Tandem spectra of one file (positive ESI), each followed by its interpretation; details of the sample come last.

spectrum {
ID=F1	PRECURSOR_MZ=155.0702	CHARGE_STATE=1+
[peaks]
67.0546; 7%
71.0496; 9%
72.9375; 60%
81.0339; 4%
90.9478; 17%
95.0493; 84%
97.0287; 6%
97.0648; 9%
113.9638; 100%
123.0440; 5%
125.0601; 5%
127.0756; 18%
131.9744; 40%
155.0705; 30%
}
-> The ion is C8H11O3+. Much of the strong signal is not assigned to this ion. Observed at 3.6 min.

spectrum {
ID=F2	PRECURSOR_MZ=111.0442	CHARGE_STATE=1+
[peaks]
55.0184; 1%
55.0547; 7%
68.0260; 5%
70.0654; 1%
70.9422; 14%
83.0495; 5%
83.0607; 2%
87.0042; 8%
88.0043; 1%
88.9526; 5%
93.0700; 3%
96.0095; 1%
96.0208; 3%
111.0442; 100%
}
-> C6H7O2+; most likely C6H6O2 as [M+H]+. No structure assigned. Observed at 3.7 min.

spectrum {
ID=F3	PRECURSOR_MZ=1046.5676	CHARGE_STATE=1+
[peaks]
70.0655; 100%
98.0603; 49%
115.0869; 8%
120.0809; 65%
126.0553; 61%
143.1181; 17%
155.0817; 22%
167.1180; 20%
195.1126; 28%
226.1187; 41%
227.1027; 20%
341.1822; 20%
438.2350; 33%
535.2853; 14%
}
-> Small ions: 167.1180 C9H15N2O+, 155.0817 C7H11N2O2+, 143.1181 C7H15N2O+, 126.0553 C6H8NO2+, 120.0809 C8H10N+, 115.0869 C5H11N2O+, 98.0603 C5H8NO+, 70.0655 C4H8N+. Commonly read as 120.0809 (phenylalanine immonium), 70.0655 (proline immonium), though other structures fit. Observed at 3.3 min.

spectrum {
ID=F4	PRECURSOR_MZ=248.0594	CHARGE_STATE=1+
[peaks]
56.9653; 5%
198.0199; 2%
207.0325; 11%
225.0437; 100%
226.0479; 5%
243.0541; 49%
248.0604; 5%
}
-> Likely siloxane background ion. Estimated probability 0.95. Observed at 4.2 min.

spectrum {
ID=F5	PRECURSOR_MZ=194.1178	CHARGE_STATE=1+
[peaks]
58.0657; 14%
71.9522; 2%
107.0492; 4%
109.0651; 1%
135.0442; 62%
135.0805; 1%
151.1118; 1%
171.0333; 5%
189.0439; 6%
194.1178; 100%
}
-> Tentatively (4-carboxyphenyl)methyl-trimethylazanium, C[N+](C)(C)Cc1ccc(C(=O)O)cc1 (C11H16NO2, [M]+). Estimated probability 0.56. Observed at 3.7 min.
Peaks:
m/z 58.0657 C3H8N+ loss of C8H8O2
m/z 107.0492 C7H7O+ loss of C4H9NO
m/z 135.0442 C8H7O2+ loss of C3H9N
m/z 194.1178 C11H16NO2+ precursor
Chance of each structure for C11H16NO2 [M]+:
(4-carboxyphenyl)methyl-trimethylazanium, C[N+](C)(C)Cc1ccc(C(=O)O)cc1: 0.56
(3-carboxyphenyl)methyl-trimethylazanium, C[N+](C)(C)Cc1cccc(C(=O)O)c1: 0.06
something else: 0.38

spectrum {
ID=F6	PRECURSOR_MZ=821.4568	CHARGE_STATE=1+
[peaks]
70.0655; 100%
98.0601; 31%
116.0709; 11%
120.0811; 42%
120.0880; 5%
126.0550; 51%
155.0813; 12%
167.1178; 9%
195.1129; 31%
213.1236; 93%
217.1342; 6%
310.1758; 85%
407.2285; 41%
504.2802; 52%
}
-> C42H61N8O9+; most likely C42H60N8O9 as [M+H]+. No structure assigned. Likely class: Polypeptides. Estimated probability 0.83. Observed at 3.4 min.
Peaks:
m/z 70.0655 C4H8N+
m/z 98.0601 C5H8NO+
m/z 116.0709 C5H10NO2+
m/z 120.0811 C8H10N+
m/z 126.0550 C6H8NO2+
m/z 155.0813 C7H11N2O2+
m/z 167.1178 C9H15N2O+
m/z 195.1129 C10H15N2O2+
m/z 213.1236 C10H17N2O3+
m/z 217.1342 C13H17N2O+
m/z 310.1758 C15H24N3O4+

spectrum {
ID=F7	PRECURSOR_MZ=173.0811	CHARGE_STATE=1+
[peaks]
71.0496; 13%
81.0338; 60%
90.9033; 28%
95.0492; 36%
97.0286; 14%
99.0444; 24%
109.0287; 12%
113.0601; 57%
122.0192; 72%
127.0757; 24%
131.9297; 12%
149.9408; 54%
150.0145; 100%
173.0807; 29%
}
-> Best ion formula, uncertain: C8H13O4+. Estimated probability 0.64. Observed at 3.8 min.
Peaks:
m/z 71.0496 C4H7O+ loss of C4H6O3
m/z 81.0338 C5H5O+ loss of C3H8O3
m/z 95.0492 C6H7O+ loss of C2H6O3
m/z 97.0286 C5H5O2+ loss of C3H8O2
m/z 99.0444 C5H7O2+ loss of C3H6O2
m/z 109.0287 C6H5O2+ loss of C2H8O2
m/z 113.0601 C6H9O2+ loss of C2H4O2
m/z 127.0757 C7H11O2+ loss of CH2O2
m/z 173.0807 C8H13O4+ precursor

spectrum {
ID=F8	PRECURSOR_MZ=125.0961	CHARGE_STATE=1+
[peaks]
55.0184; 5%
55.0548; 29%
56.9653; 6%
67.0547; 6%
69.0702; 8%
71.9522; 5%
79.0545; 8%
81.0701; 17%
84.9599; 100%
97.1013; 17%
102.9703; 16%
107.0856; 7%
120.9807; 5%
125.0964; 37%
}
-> C8H13O+; most likely C8H12O as [M+H]+. No structure assigned. Much of the strong signal is not assigned to this ion. Observed at 3.3 min.

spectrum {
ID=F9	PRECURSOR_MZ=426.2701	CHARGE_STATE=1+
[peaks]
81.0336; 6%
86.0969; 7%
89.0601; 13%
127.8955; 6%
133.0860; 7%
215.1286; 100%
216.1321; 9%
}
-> C19H40NO9+; most likely C19H36O9 as [M+NH4]+. No structure assigned. Estimated probability 0.85. Observed at 3.9 min.
Peaks:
m/z 81.0336 C5H5O+
m/z 89.0601 C4H9O2+
m/z 133.0860 C6H13O3+
m/z 215.1286 C11H19O4+
Chance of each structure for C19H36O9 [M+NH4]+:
O=C(O)CCCCCCCC(=O)OCCOCCOCCOCCOCCO (in silico): 0.16
something else: 0.84

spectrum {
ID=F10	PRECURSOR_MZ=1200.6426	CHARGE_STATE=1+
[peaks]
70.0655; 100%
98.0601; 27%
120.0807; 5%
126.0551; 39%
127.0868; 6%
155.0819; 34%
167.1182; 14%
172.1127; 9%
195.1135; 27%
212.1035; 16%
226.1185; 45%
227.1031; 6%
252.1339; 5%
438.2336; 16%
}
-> Best ion formula, uncertain: C59H86N13O14+. Estimated probability 0.53. Observed at 3.3 min.
Peaks:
m/z 70.0655 C4H8N+
m/z 98.0601 C5H8NO+
m/z 120.0807 C8H10N+
m/z 126.0551 C6H8NO2+
m/z 127.0868 C6H11N2O+
m/z 155.0819 C7H11N2O2+
m/z 167.1182 C9H15N2O+
m/z 172.1127 C12H14N+
m/z 195.1135 C10H15N2O2+
m/z 212.1035 C9H14N3O3+
m/z 226.1185 C10H16N3O3+
m/z 227.1031 C10H15N2O4+
m/z 252.1339 C12H18N3O3+

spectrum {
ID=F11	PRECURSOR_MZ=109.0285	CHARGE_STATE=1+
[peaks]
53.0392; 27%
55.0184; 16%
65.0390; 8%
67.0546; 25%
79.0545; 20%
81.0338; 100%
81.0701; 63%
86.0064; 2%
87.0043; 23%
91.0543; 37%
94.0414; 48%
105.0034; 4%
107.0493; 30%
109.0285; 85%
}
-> The ion is C6H5O2+. Observed at 3.8 min.

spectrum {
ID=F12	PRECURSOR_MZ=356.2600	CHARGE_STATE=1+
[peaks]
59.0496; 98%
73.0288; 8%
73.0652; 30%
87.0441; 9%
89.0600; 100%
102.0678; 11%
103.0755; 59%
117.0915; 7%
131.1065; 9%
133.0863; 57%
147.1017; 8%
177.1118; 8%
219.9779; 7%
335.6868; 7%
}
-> Small ions: 147.1017 C7H15O3+, 133.0863 C6H13O3+, 131.1065 C7H15O2+, 117.0915 C6H13O2+, 103.0755 C5H11O2+, 89.0600 C4H9O2+, 87.0441 C4H7O2+, 73.0652 C4H9O+, 73.0288 C3H5O2+, 59.0496 C3H7O+. Commonly read as 133.0863 (polyethylene glycol unit), 89.0600 (polyethylene glycol unit), though other structures fit. Observed at 3.4 min.

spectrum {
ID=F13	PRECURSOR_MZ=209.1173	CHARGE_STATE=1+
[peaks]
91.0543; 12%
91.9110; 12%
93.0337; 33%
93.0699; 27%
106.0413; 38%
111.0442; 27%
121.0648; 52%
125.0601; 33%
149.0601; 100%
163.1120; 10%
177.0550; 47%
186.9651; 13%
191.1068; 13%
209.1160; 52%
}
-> The ion is C12H17O3+. This scan alone may not settle the call. Estimated probability 0.97. Observed at 3.5 min.
Peaks:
m/z 91.0543 C7H7+ loss of C5H10O3
m/z 93.0337 C6H5O+ loss of C6H12O2
m/z 93.0699 C7H9+ loss of C5H8O3
m/z 106.0413 C7H6O+•
m/z 111.0442 C6H7O2+ loss of C6H10O
m/z 121.0648 C8H9O+ loss of C4H8O2
m/z 125.0601 C7H9O2+ loss of C5H8O
m/z 149.0601 C9H9O2+ loss of C3H8O
m/z 163.1120 C11H15O+ loss of CH2O2
m/z 191.1068 C12H15O2+ loss of H2O
m/z 209.1160 C12H17O3+ precursor

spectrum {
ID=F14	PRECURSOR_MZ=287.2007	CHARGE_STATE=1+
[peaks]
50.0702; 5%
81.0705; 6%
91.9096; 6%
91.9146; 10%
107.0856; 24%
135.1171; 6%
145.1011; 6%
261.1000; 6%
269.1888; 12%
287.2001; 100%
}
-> Best ion formula, uncertain: C19H27O2+. Estimated probability 0.86. Observed at 4.1 min.
Peaks:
m/z 81.0705 C6H9+
m/z 107.0856 C8H11+ loss of C11H16O2
m/z 135.1171 C10H15+ loss of C9H12O2
m/z 145.1011 C11H13+ loss of C8H14O2
m/z 287.2001 C19H27O2+ precursor
Chance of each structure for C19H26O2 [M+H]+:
CC12CC(=O)C3C(CCC4CC=CCC43C)C1CCC2=O: 0.20
androst-5-ene-3,17-dione, CC12CCC3C(CC=C4CC(=O)CCC43C)C1CCC2=O: 0.11
CC1(C(=O)OC23CCCCC4C(C2)C4C3)CC2C=CC1C2: 0.03
something else: 0.66

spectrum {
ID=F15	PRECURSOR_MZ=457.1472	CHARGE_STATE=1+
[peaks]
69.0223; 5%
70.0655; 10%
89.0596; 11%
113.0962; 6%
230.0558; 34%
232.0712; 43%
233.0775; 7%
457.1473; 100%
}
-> Small ions: 113.0962 C7H13O+, 89.0596 C4H9O2+, 70.0655 C4H8N+. Commonly read as 89.0596 (polyethylene glycol unit), 70.0655 (proline immonium), though other structures fit. Observed at 3.5 min.

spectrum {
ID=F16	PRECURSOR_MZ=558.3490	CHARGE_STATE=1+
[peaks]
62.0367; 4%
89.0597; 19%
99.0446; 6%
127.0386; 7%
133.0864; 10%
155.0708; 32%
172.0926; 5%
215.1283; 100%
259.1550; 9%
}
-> C25H52NO12+; most likely C25H48O12 as [M+NH4]+. No structure assigned. Estimated probability 0.80. Observed at 4.1 min.
Peaks:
m/z 89.0597 C4H9O2+
m/z 99.0446 C5H7O2+
m/z 127.0386 C6H7O3+
m/z 133.0864 C6H13O3+
m/z 155.0708 C8H11O3+
m/z 215.1283 C11H19O4+
m/z 259.1550 C13H23O5+

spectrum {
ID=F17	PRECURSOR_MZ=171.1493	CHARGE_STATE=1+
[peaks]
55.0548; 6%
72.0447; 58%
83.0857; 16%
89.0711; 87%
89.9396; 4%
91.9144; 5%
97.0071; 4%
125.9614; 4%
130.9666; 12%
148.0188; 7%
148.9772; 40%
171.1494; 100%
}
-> C9H19N2O+; most likely C9H18N2O as [M+H]+. No structure assigned. Estimated probability 0.88. Observed at 3.6 min.
Peaks:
m/z 55.0548 C4H7+ loss of C5H12N2O
m/z 72.0447 C3H6NO+ loss of C6H13N
m/z 83.0857 C6H11+ loss of C3H8N2O
m/z 89.0711 C3H9N2O+ loss of C6H10
m/z 171.1494 C9H19N2O+ precursor
Chance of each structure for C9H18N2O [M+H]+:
3-Cyclohexyl-1,1-dimethylurea, CN(C)C(=O)NC1CCCCC1: 0.49
something else: 0.51

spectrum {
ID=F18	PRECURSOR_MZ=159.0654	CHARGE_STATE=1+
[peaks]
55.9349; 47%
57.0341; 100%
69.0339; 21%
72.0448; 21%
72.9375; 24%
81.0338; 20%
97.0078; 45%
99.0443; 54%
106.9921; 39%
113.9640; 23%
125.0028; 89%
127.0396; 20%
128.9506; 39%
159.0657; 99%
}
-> The ion is C7H11O4+. Observed at 3.9 min.

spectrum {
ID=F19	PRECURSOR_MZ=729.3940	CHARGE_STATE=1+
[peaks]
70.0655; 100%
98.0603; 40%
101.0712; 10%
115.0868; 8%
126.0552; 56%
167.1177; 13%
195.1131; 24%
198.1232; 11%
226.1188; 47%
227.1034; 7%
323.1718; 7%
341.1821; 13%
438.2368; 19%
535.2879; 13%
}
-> C35H53N8O9+; most likely C35H52N8O9 as [M+H]+. No structure assigned. Likely class: Polypeptides. Estimated probability 0.89. Observed at 3.3 min.
Peaks:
m/z 70.0655 C4H8N+
m/z 98.0603 C5H8NO+
m/z 101.0712 C4H9N2O+
m/z 115.0868 C5H11N2O+
m/z 126.0552 C6H8NO2+
m/z 167.1177 C9H15N2O+
m/z 195.1131 C10H15N2O2+
m/z 198.1232 C9H16N3O2+
m/z 226.1188 C10H16N3O3+
m/z 323.1718 C15H23N4O4+
m/z 535.2879 C25H39N6O7+ loss of C10H14N2O2
Chance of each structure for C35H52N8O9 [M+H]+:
NC(=O)CCC(NC(=O)C1CCCN1C(=O)C1CCCN1C(=O)C1CCCN1C(=O)C1CCCN1C(=O)C1CCCN1)C(=O)N1CCCC1C(=O)O (in silico): 0.15
something else: 0.85

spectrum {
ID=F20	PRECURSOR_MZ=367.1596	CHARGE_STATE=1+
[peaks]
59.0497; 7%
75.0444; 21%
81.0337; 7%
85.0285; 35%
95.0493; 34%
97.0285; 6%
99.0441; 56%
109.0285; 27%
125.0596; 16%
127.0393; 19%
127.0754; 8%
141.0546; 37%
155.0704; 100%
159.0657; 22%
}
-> Best ion formula, uncertain: C15H27O10+. Estimated probability 0.88. Observed at 4.1 min.
Peaks:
m/z 59.0497 C3H7O+
m/z 75.0444 C3H7O2+
m/z 81.0337 C5H5O+
m/z 85.0285 C4H5O2+
m/z 95.0493 C6H7O+
m/z 97.0285 C5H5O2+
m/z 99.0441 C5H7O2+
m/z 109.0285 C6H5O2+
m/z 125.0596 C7H9O2+
m/z 127.0393 C6H7O3+
m/z 127.0754 C7H11O2+
m/z 141.0546 C7H9O3+
m/z 155.0704 C8H11O3+
m/z 159.0657 C7H11O4+

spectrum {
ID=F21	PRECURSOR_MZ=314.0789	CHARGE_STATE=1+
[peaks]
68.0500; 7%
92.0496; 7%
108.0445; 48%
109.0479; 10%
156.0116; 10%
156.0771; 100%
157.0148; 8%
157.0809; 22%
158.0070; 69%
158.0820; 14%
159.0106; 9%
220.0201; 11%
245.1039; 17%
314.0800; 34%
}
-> Small ions: 156.0771 C6H10N3O2+, 108.0445 C6H6NO+, 92.0496 C6H6N+, 68.0500 C4H6N+. Observed at 3.6 min.

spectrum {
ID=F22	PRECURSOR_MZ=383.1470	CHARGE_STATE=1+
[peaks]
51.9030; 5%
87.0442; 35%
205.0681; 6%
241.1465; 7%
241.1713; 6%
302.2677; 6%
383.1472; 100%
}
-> Best ion formula, uncertain: C20H24NaO6+. Estimated probability 0.66. Observed at 3.6 min.
Peaks:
m/z 87.0442 C4H7O2+
m/z 205.0681 C6H14NaO6+ loss of C14H10
m/z 383.1472 C20H24NaO6+ precursor

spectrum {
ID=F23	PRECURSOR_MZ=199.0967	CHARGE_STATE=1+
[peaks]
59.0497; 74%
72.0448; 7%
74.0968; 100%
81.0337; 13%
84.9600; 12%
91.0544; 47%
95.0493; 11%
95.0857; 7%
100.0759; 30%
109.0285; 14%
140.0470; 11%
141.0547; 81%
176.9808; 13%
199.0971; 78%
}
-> C10H15O4+; most likely C10H14O4 as [M+H]+. No structure assigned. Estimated probability 0.80. Observed at 3.7 min.
Peaks:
m/z 59.0497 C3H7O+ loss of C7H8O3
m/z 81.0337 C5H5O+ loss of C5H10O3
m/z 91.0544 C7H7+ loss of C3H8O4
m/z 95.0493 C6H7O+ loss of C4H8O3
m/z 95.0857 C7H11+ loss of C3H4O4
m/z 109.0285 C6H5O2+ loss of C4H10O2
m/z 140.0470 C7H8O3+•
m/z 141.0547 C7H9O3+ loss of C3H6O
m/z 199.0971 C10H15O4+ precursor

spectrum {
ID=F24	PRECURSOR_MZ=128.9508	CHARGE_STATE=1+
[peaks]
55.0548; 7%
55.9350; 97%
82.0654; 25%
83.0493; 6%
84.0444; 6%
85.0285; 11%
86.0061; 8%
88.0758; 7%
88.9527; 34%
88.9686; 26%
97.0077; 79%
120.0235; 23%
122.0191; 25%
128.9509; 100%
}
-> Likely inorganic or metal-containing ion. Estimated probability 0.80. Observed at 3.7 min.

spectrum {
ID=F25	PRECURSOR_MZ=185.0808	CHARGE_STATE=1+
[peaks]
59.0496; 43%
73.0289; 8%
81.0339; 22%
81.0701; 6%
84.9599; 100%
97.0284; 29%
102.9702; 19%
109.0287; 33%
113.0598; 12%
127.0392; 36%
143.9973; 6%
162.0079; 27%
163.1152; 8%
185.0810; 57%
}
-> The ion is C9H13O4+. Estimated probability 1.00. Observed at 4.0 min.
Peaks:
m/z 59.0496 C3H7O+ loss of C6H6O3
m/z 73.0289 C3H5O2+ loss of C6H8O2
m/z 81.0339 C5H5O+ loss of C4H8O3
m/z 81.0701 C6H9+ loss of C3H4O4
m/z 97.0284 C5H5O2+ loss of C4H8O2
m/z 109.0287 C6H5O2+ loss of C3H8O2
m/z 113.0598 C6H9O2+ loss of C3H4O2
m/z 127.0392 C6H7O3+ loss of C3H6O
m/z 185.0810 C9H13O4+ precursor

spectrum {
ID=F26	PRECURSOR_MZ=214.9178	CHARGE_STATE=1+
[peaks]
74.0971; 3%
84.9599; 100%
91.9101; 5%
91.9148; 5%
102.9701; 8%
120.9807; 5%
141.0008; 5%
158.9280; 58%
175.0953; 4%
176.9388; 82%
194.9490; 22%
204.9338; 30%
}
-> Likely inorganic or metal-containing ion. Estimated probability 0.80. Observed at 4.1 min.

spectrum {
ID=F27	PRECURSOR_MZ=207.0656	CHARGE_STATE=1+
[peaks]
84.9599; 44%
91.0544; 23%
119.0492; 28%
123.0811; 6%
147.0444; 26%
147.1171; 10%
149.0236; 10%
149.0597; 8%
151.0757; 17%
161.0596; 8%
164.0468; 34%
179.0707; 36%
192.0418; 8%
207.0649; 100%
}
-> The ion is C11H11O4+. Estimated probability 1.00. Observed at 4.1 min.
Peaks:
m/z 91.0544 C7H7+ loss of C4H4O4
m/z 119.0492 C8H7O+ loss of C3H4O3
m/z 123.0811 C8H11O+ loss of C3O3
m/z 147.0444 C9H7O2+ loss of C2H4O2
m/z 149.0236 C8H5O3+ loss of C3H6O
m/z 149.0597 C9H9O2+ loss of C2H2O2
m/z 151.0757 C9H11O2+ loss of C2O2
m/z 161.0596 C10H9O2+ loss of CH2O2
m/z 164.0468 C9H8O3+•
m/z 179.0707 C10H11O3+ loss of CO
m/z 192.0418 C10H8O4+•
m/z 207.0649 C11H11O4+ precursor

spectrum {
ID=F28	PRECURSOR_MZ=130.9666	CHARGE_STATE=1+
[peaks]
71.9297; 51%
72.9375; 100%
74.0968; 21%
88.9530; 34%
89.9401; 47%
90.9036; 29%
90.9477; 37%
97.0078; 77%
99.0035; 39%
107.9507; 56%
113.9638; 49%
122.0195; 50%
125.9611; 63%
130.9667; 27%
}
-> Probably not a sample metabolite as such: iron adduct ion, FeC2H5NO2+. Estimated probability 0.97. Observed at 3.7 min.

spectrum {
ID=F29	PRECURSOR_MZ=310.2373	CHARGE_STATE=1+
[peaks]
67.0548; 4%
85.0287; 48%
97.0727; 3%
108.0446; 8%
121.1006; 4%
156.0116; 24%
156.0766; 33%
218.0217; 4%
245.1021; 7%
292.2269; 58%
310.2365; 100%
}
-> Best ion formula, uncertain: C18H32NO3+. This scan alone may not settle the call. Estimated probability 0.68. Observed at 3.9 min.
Peaks:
m/z 67.0548 C5H7+
m/z 85.0287 C4H5O2+
m/z 108.0446 C6H6NO+
m/z 121.1006 C9H13+ loss of C9H19NO3
m/z 292.2269 C18H30NO2+ loss of H2O
m/z 310.2365 C18H32NO3+ precursor

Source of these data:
Species: Homo sapiens
MS platform: Q Exactive
Run details: extract: 80% methanol; time: 10:00 h; material: saliva
Dataset: SEED - Saliva Dataset
Accession: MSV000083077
